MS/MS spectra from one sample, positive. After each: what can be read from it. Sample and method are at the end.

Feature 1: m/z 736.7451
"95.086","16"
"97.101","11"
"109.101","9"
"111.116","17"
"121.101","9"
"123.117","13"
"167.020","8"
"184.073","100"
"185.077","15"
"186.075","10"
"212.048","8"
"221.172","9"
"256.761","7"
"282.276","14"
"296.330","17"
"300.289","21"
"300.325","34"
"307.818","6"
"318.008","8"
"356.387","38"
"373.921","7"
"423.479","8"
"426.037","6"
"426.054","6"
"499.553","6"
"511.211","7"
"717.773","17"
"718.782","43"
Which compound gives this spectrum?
Low-mass fragments fit 123.117 C9H15+, 121.101 C9H13+, 111.116 C8H15+, 109.101 C8H13+, 97.101 C7H13+, 95.086 C7H11+. Formula: undetermined. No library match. It comes off at 68.7 min.

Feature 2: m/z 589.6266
"95.085","20" = C7H11+
"97.050","1"
"97.101","14" = C7H13+
"99.081","3" = C6H11O+
"99.117","2" = C7H15+
"109.101","23" = C8H13+
"111.117","12" = C8H15+
"113.096","3" = C7H13O+
"121.101","3" = C9H13+
"123.117","19" = C9H15+
"125.095","2" = C8H13O+
"125.132","4" = C9H17+
"127.113","2" = C8H15O+
"133.098","1"
"135.117","2" = C10H15+
"137.132","11" = C10H17+
"139.111","1" = C9H15O+
"139.149","2" = C10H19+
"151.148","12" = C11H19+
"154.167","1"
"161.133","1"
"165.163","5" = C12H21+
"253.253","1" = C17H33O+
"255.214","1"
"266.279","1"
"270.950","1"
"295.298","1" = C20H39O+
"390.408","1"
"425.653","1"
"434.460","1"
"443.278","1"
"463.481","1"
"570.597","2"
"571.573","3"
"572.625","2"
"589.629","100" = C41H81O+ precursor
Identity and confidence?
Ion formula probably C41H81O+. It comes off at 68.6 min.

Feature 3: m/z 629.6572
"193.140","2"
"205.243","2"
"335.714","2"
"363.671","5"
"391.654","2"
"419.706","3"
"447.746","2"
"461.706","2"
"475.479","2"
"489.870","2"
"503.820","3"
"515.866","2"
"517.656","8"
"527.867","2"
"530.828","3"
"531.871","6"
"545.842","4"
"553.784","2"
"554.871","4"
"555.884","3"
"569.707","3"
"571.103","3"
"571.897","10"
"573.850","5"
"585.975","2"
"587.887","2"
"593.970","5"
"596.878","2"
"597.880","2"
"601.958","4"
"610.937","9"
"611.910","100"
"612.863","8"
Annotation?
Ion formula probably C44H85O+. A better scan would help confirm this. It comes off at 68.5 min.

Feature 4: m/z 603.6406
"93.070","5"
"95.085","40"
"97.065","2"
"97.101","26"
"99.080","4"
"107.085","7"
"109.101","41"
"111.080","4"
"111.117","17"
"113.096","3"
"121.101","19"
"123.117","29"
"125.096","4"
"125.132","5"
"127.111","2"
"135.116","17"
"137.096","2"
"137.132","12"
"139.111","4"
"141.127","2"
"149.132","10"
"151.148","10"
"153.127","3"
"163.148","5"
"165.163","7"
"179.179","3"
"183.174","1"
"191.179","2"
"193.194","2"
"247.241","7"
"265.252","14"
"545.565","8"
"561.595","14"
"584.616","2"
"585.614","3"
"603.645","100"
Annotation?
Precursor loses C3H6 to 561.595. Tentative formulas, best first: C42H83O+ (score 0.73, explains 100%). Top candidate: [M+H]+ of C42H82O. Under C42H83O+: main product ions: 561.595 C39H77O+, 545.565 C38H73O+, 265.252 C18H33O+, 247.241 C18H31+, 193.194 C14H25+, 191.179 C14H23+, 179.179 C13H23+, 165.163 C12H21+, 163.148 C12H19+, 153.127 C10H17O+, 151.148 C11H19+, 149.132 C11H17+, 141.127 C9H17O+, 139.111 C9H15O+, 137.132 C10H17+, 135.116 C10H15+, 127.111 C8H15O+, 125.132 C9H17+, 125.096 C8H13O+, 123.117 C9H15+, 121.101 C9H13+, 113.096 C7H13O+, 111.117 C8H15+, 111.080 C7H11O+, 109.101 C8H13+, 107.085 C8H11+, 99.080 C6H11O+, 97.101 C7H13+, 97.065 C6H9O+, 95.085 C7H11+, 93.070 C7H9+. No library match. It comes off at 68.5 min.

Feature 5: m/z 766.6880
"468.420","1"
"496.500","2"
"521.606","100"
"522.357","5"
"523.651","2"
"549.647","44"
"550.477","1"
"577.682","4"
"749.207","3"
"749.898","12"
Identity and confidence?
The ion is C47H92NO6+. A better scan would help confirm this. It comes off at 68.8 min.

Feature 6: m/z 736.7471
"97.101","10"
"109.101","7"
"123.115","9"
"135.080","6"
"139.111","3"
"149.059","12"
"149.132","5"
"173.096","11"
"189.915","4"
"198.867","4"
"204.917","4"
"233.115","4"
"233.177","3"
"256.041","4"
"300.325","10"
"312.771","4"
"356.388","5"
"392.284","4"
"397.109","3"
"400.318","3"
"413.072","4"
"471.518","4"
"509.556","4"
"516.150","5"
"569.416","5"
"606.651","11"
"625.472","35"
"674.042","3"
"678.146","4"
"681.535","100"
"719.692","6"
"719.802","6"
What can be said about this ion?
Low-mass fragments fit 149.132 C11H17+, 109.101 C8H13+, 97.101 C7H13+. Formula: undetermined. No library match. It comes off at 68.5 min.

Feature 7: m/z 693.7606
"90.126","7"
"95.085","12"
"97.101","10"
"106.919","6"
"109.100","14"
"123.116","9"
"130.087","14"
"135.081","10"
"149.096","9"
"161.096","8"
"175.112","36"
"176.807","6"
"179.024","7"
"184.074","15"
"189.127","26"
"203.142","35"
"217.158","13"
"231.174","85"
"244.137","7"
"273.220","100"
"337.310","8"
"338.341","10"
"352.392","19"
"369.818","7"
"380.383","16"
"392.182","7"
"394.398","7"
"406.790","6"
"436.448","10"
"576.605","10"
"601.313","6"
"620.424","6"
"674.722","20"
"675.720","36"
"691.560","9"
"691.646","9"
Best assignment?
Low-mass fragments fit 130.087 C6H12NO2+, 123.116 C9H15+, 109.100 C8H13+, 97.101 C7H13+, 95.085 C7H11+. Formula: undetermined. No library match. It comes off at 68.6 min.

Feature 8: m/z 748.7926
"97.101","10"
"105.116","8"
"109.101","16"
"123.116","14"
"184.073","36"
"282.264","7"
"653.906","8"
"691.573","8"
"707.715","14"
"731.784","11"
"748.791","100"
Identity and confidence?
Low-mass fragments fit 123.116 C9H15+, 109.101 C8H13+, 97.101 C7H13+. Formula: undetermined. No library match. It comes off at 68.7 min.

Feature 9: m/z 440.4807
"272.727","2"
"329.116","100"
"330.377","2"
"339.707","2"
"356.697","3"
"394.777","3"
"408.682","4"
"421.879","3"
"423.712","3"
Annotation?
Ion formula probably C29H62NO+. It comes off at 68.8 min.

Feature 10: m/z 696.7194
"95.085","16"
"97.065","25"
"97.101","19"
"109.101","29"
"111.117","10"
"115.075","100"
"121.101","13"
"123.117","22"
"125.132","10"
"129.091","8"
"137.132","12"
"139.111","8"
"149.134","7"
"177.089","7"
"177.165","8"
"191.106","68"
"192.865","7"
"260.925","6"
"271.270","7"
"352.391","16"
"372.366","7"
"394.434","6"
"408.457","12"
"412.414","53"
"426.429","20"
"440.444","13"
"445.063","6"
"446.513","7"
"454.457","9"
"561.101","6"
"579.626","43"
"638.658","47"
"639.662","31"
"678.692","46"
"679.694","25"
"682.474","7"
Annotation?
Precursor loses NH3 to 679.694. Tentative formulas, best first: C45H94NO3+ (score 0.80, explains 94%). Under C45H94NO3+: main product ions: 679.694 C45H91O3+, 639.662 C42H87O3+, 440.444 C28H58NO2+, 426.429 C27H56NO2+, 412.414 C26H54NO2+, 408.457 C28H58N+, 352.391 C24H50N+, 139.111 C9H15O+, 137.132 C10H17+, 129.091 C7H13O2+, 125.132 C9H17+, 123.117 C9H15+, 121.101 C9H13+, 115.075 C6H11O2+, 111.117 C8H15+, 109.101 C8H13+, 97.101 C7H13+, 97.065 C6H9O+, 95.085 C7H11+. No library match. It comes off at 68.9 min.

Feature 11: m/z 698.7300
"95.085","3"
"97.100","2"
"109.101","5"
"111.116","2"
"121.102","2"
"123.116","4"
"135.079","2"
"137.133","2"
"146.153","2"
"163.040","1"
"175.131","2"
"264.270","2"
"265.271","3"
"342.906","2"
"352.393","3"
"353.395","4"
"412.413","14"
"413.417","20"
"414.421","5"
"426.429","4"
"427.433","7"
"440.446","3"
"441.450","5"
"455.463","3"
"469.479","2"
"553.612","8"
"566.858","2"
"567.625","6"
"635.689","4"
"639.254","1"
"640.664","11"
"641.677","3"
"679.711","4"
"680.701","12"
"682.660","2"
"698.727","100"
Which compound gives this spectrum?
Low-mass fragments fit 146.153 C8H20NO+, 137.133 C10H17+, 123.116 C9H15+, 121.102 C9H13+, 111.116 C8H15+, 109.101 C8H13+, 97.100 C7H13+, 95.085 C7H11+. Formula: undetermined. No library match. It comes off at 68.7 min.

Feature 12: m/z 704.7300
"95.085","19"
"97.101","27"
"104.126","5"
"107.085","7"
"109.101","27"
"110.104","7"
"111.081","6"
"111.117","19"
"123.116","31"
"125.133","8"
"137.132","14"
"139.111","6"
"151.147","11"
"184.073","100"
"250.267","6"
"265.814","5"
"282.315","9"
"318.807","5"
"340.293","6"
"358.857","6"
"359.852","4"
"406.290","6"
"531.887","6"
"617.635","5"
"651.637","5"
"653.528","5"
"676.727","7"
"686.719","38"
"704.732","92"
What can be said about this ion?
Precursor loses H2O to 686.719. Low-mass fragments fit 137.132 C10H17+, 125.133 C9H17+, 123.116 C9H15+, 111.117 C8H15+, 111.081 C7H11O+, 109.101 C8H13+, 107.085 C8H11+, 97.101 C7H13+, 95.085 C7H11+. Formula: undetermined. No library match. It comes off at 68.7 min.

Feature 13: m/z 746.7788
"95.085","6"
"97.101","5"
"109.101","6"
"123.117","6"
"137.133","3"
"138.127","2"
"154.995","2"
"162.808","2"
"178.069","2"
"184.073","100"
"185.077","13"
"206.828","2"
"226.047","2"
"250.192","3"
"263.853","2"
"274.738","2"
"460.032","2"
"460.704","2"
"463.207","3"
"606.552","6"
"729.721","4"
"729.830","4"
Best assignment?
Low-mass fragments fit 123.117 C9H15+, 109.101 C8H13+, 97.101 C7H13+, 95.085 C7H11+. Formula: undetermined. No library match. It comes off at 68.5 min.

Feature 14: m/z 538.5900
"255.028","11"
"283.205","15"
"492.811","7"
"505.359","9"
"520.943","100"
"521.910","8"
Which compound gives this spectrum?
Ion formula probably C36H76NO+. It comes off at 68.6 min.

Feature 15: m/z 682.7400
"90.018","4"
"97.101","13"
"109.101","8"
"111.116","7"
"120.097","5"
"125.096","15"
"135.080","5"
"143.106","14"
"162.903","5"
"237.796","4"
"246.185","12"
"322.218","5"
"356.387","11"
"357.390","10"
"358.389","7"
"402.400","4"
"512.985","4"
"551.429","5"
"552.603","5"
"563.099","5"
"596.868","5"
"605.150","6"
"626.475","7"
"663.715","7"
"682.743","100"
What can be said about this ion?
Reads as inorganic or metal-containing ion. A better scan would help confirm this. It comes off at 68.7 min.

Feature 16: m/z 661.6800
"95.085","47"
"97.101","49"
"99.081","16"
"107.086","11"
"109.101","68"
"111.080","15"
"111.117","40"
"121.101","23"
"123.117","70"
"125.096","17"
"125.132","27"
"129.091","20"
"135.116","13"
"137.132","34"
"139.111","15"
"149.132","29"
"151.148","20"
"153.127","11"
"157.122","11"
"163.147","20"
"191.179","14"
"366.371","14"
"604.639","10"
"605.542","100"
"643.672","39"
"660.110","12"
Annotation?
Precursor loses H2O to 643.672. Low-mass fragments fit 163.147 C12H19+, 151.148 C11H19+, 149.132 C11H17+, 137.132 C10H17+, 135.116 C10H15+, 125.132 C9H17+, 123.117 C9H15+, 121.101 C9H13+, 111.117 C8H15+, 109.101 C8H13+, 107.086 C8H11+, 99.081 C6H11O+, 97.101 C7H13+, 95.085 C7H11+. Formula: undetermined. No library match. It comes off at 68.5 min.

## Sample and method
Sample origin: Homo sapiens
Acquired on: LTQ Orbitrap Velos
Preparation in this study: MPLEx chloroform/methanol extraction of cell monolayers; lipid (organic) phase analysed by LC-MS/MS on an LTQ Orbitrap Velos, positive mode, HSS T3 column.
Run details: material: primary human airway epithelial cells; time: 24 h; method: lipidomics LC-MS/MS positive mode, HSS T3 column, LTQ Orbitrap Velos; treatment: icMERS-CoV infection
Project: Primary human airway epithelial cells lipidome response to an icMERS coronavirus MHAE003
